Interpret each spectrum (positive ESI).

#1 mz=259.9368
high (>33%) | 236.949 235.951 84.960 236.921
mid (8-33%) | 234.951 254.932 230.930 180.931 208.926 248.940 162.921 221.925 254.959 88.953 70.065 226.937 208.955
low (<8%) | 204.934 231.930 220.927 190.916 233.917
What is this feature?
Likely inorganic or metal-containing ion. Eluted at 4.4 min.

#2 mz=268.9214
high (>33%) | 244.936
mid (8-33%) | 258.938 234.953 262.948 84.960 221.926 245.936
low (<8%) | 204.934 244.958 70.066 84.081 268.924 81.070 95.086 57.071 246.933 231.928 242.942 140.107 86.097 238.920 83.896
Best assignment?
Likely inorganic or metal-containing ion. Eluted at 4.3 min.

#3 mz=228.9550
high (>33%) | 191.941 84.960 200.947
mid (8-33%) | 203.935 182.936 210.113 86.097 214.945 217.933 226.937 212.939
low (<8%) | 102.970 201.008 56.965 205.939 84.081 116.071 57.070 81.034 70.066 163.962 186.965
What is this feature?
Likely inorganic or metal-containing ion. Eluted at 4.3 min.

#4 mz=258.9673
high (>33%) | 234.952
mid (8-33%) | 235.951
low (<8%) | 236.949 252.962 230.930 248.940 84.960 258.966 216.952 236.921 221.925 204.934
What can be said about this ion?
Likely inorganic or metal-containing ion. Eluted at 4.2 min.

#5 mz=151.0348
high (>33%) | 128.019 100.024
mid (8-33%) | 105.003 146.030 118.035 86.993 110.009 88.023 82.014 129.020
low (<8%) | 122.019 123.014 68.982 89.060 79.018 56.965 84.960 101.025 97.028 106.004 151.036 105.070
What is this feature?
Reads as magnesium adduct ion (MgC5H7N2O2+). This scan alone may not settle the call. Eluted at 4.2 min.

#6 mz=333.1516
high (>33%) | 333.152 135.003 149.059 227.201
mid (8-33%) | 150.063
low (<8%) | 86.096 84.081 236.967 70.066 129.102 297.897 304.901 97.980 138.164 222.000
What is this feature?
By mass alone: 86.096 C5H12N+, 84.081 C5H10N+, 70.066 C4H8N+. Eluted at 4.2 min.

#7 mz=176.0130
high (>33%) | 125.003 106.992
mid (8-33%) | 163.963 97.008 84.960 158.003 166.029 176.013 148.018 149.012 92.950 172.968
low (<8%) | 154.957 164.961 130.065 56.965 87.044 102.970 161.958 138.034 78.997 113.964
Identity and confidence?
Reads as calcium adduct ion (CaC6H6N3O+). Eluted at 4.3 min.

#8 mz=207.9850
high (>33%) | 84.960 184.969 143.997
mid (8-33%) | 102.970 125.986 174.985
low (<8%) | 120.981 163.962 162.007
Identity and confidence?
Likely inorganic or metal-containing ion. Eluted at 4.4 min.

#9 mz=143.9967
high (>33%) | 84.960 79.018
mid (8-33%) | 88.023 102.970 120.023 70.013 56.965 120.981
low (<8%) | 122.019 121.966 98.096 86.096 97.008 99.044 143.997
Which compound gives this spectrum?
Likely inorganic or metal-containing ion. This scan alone may not settle the call. Eluted at 4.4 min.

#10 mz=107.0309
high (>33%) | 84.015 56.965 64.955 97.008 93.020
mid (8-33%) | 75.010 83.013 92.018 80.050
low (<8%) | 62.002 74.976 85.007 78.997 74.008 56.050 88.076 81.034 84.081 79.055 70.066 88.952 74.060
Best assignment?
Not annotated. Eluted at 4.3 min.

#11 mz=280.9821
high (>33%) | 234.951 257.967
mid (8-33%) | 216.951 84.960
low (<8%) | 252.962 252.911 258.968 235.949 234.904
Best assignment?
Likely inorganic or metal-containing ion. Eluted at 4.3 min.

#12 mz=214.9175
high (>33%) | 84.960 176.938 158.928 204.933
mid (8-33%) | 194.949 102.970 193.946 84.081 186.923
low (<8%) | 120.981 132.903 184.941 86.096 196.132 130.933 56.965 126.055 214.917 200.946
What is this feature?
Likely inorganic or metal-containing ion. Eluted at 4.4 min.

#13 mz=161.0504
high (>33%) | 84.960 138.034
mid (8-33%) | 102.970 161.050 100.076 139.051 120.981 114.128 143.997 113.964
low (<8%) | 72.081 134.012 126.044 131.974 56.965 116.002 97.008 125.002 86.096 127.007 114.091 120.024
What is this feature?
By mass alone: 100.076 C5H10NO+. Eluted at 4.4 min.

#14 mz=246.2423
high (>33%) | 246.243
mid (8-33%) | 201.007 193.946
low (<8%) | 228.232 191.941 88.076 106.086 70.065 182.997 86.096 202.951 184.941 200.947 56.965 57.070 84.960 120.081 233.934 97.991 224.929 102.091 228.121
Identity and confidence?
Composition C14H32NO2+; not identified further. Eluted at 4.4 min.

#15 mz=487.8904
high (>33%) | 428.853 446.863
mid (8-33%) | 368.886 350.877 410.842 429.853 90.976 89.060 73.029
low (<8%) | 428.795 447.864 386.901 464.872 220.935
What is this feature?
Likely inorganic or metal-containing ion. Eluted at 4.2 min.

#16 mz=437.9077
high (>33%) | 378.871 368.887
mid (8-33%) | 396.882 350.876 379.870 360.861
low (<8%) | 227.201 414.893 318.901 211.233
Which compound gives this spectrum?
Likely inorganic or metal-containing ion. Eluted at 4.2 min.

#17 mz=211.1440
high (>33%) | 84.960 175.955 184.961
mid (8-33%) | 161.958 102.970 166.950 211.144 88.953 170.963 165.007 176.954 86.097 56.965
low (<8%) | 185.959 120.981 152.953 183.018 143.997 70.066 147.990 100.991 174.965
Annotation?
Best ion formula, uncertain: C11H19N2O2+. This ion alone may not settle the call. Much of the strong signal is not assigned to this ion. Eluted at 4.3 min.

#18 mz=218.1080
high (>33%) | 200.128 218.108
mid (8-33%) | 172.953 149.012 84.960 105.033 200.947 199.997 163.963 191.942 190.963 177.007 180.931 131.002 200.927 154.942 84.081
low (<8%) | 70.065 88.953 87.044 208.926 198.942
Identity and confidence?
No annotation. Eluted at 4.4 min.

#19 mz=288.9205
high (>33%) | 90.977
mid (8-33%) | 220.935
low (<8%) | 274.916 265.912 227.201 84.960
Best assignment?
Likely inorganic or metal-containing ion. Eluted at 4.3 min.

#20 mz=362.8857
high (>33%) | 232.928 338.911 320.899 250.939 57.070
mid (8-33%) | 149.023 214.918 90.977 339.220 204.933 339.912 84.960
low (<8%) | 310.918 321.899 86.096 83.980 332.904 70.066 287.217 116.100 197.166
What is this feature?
Likely inorganic or metal-containing ion. Eluted at 4.3 min.

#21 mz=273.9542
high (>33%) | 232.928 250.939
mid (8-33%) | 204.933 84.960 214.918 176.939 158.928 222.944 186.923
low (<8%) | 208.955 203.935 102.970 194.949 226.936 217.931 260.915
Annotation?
Likely inorganic or metal-containing ion. Eluted at 4.3 min.

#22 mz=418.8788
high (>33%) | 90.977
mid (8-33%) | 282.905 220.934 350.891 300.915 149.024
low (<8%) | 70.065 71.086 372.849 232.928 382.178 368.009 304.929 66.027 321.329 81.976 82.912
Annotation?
Likely inorganic or metal-containing ion. Eluted at 4.3 min.

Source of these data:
Instrument: Q Exactive
Study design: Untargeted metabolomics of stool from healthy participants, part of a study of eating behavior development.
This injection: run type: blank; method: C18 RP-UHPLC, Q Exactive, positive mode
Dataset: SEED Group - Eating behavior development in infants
Tags: Metabolomics
Repository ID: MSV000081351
